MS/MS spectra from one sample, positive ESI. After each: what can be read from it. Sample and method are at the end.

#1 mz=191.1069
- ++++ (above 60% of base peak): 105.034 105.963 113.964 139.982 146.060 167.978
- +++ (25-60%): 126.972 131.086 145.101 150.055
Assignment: Tentative composition C12H15O2+. May be an in-source fragment. Much of the strong signal is not assigned to this ion. RT 7.9 min.

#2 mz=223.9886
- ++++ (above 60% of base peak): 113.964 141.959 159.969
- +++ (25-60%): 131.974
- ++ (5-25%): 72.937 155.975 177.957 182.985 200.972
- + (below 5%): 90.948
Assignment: Likely inorganic or metal-containing ion. Estimated probability 0.80. RT 7.9 min.

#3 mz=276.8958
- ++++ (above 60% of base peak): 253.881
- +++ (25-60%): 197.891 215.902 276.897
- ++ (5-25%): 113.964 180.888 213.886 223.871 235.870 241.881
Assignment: Likely inorganic or metal-containing ion. Estimated probability 0.80. RT 7.9 min.

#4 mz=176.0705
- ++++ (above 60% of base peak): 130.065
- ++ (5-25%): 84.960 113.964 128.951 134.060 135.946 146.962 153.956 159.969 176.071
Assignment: Tentatively Indole-3-acetic acid, O=C(O)Cc1c[nH]c2ccccc12 (C10H9NO2, [M+H]+). Estimated probability 0.59. RT 7.9 min.
Possible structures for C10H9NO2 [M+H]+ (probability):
  Indole-3-acetic acid, O=C(O)Cc1c[nH]c2ccccc12, p=59%
  1,2-dihydroquinoline-2-carboxylic acid, O=C(O)C1C=Cc2ccccc2N1, p=4%
  1H-indol-3-ylmethyl formate, O=COCc1c[nH]c2ccccc12, p=3%
  other, p=34%
Peaks:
  m/z 130.065 C9H8N+ loss of CH2O2
  m/z 134.060 C8H8NO+ loss of C2H2O
  m/z 176.071 precursor

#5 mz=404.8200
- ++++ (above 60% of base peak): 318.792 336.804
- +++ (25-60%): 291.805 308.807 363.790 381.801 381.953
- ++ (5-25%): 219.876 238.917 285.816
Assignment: Likely inorganic or metal-containing ion. Estimated probability 0.80. RT 7.9 min.

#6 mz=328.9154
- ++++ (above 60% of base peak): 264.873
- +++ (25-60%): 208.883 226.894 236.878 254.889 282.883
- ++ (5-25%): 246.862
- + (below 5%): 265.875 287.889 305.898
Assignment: Likely inorganic or metal-containing ion. Estimated probability 0.80. RT 7.9 min.

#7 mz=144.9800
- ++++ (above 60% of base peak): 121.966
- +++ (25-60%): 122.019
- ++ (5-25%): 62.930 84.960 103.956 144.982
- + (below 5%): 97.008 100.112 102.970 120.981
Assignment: Likely inorganic or metal-containing ion. Estimated probability 0.80. RT 7.9 min.

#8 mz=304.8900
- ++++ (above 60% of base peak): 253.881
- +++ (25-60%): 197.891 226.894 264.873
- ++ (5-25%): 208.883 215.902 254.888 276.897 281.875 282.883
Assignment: Likely inorganic or metal-containing ion. Estimated probability 0.80. RT 7.9 min.

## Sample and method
Organism or sample type: Homo sapiens
Acquired on: Q Exactive
Preparation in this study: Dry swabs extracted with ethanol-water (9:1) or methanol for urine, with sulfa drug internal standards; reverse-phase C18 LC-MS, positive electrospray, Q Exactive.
Sample: extract: methanol; clinical group: healthy; method: C18 positive ESI, Q Exactive; material: urine
Study: Amerindians UrbanizationGradient
